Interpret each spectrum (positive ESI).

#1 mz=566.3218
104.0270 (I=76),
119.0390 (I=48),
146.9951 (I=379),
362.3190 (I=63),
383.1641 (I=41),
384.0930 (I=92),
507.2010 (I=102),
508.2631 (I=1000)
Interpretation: Ion formula C28H50NNaO7P+; adduct and structure open. A better scan would help confirm this. Some main peaks are unassigned, so the spectrum may be mixed. tR 14.8 min.

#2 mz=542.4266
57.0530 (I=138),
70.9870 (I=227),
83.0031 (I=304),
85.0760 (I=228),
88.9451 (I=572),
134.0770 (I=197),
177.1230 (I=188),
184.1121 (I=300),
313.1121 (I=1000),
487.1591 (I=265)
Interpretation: Ion formula C27H60NO9+; adduct and structure open. A better scan would help confirm this. Some main peaks are unassigned, so the spectrum may be mixed. tR 14.8 min.

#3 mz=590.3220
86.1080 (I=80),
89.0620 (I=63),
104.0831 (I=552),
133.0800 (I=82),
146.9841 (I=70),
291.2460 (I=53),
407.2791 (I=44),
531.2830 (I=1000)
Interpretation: A weak lead: LPC 22:6, C30H50NO7P, [M+Na]+. A better scan would help confirm this. tR 14.8 min.
Fragment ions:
146.9841 C4H4O4P+
531.2830 C28H45NaO6P+

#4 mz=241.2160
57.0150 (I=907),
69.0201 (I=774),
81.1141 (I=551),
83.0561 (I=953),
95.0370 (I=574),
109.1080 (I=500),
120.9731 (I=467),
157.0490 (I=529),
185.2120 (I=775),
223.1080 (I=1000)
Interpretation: Tentative composition C15H29O2+. Some main peaks are unassigned, so the spectrum may be mixed. tR 14.8 min.

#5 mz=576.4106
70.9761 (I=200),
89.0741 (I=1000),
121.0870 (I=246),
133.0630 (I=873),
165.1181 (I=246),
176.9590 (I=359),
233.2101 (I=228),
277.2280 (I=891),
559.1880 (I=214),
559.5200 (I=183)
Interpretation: Ion formula C30H58NO9+; adduct and structure open. A better scan would help confirm this. Some main peaks are unassigned, so the spectrum may be mixed. tR 14.8 min.

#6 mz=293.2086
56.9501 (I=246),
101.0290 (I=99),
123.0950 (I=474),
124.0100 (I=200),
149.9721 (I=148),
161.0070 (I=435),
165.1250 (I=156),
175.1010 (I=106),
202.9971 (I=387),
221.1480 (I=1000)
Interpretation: Tentative composition C16H30NaO3+. May be an in-source fragment. Some main peaks are unassigned, so the spectrum may be mixed. tR 14.8 min.

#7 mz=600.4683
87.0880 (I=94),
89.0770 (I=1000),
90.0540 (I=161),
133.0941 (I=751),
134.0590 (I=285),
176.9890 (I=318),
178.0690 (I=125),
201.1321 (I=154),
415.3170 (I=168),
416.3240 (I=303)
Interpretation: Ion formula C30H66NO10+; adduct and structure open. A better scan would help confirm this. tR 14.8 min.

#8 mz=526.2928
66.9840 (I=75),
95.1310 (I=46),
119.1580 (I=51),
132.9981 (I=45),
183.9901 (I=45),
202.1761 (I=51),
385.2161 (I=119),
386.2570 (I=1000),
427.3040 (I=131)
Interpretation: Ion formula C27H45NO7P+; adduct and structure open. Likely class: Glycerophospholipids. A better scan would help confirm this. tR 14.8 min.

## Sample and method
Species: Homo sapiens
Acquired on: Orbitrap Eclipse
Method: MS/MS in quadrupole linear ion trap
Material: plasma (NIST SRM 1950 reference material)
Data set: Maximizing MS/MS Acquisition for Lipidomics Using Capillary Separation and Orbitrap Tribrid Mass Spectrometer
